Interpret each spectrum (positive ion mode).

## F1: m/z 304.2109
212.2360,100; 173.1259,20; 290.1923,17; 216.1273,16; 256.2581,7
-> Ranked ion formulas (unconfirmed): C15H30NO5+ (score 0.15, explains 40%). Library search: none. Eluted at 548 s.

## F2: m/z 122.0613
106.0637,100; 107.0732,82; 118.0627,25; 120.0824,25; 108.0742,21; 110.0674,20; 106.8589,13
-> Ion formula probably C7H8NO+. A better scan would help confirm this. Some main peaks are unassigned, so the spectrum may be mixed. Eluted at 527 s.

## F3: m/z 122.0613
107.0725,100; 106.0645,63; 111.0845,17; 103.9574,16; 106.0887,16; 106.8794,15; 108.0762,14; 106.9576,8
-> Ion formula probably C7H8NO+. A better scan would help confirm this. Some main peaks are unassigned, so the spectrum may be mixed. Eluted at 534 s.

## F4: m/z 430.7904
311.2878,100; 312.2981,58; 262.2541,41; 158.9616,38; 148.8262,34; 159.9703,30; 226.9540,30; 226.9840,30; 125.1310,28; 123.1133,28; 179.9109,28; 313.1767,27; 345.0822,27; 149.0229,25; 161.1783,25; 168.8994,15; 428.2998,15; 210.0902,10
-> By mass alone: 161.1783 C7H21N4+, 125.1310 C9H17+. No confident formula. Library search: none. Eluted at 522 s.

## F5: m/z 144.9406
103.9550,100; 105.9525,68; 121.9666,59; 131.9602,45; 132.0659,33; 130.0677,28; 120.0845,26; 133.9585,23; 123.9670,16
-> Likely inorganic or metal-containing ion. Eluted at 530 s.

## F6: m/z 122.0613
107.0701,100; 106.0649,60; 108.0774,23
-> Ion formula probably C7H8NO+. A better scan would help confirm this. Some main peaks are unassigned, so the spectrum may be mixed. Eluted at 526 s.

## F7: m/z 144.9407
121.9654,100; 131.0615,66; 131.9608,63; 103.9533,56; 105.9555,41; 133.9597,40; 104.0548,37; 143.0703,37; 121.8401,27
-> Likely inorganic or metal-containing ion. Eluted at 533 s.

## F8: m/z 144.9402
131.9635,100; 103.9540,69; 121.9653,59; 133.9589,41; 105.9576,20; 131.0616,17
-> Likely inorganic or metal-containing ion. Eluted at 551 s.

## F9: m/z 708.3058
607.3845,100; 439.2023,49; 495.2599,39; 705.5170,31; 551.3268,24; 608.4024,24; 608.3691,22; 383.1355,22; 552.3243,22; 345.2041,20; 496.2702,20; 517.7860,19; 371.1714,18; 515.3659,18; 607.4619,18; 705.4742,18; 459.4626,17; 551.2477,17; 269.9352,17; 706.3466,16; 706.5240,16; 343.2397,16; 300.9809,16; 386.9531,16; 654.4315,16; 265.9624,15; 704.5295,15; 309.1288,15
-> Ion formula probably C31H50NO17+. Eluted at 526 s.

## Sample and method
MS platform: maXis
Study design: Spectral library of NIH Natural Product Library compounds, each acquired as a single pure compound at 10 µM in methanol by LC-MS/MS. There is no biological comparison; the runs serve as reference spectra.
Sample: method: Bruker maXis qTOF, positive ESI, C18 reversed phase LC-MS/MS; run type: standard; material: natural product library compound MLS001158712
Dataset: NIH Natural Products Library
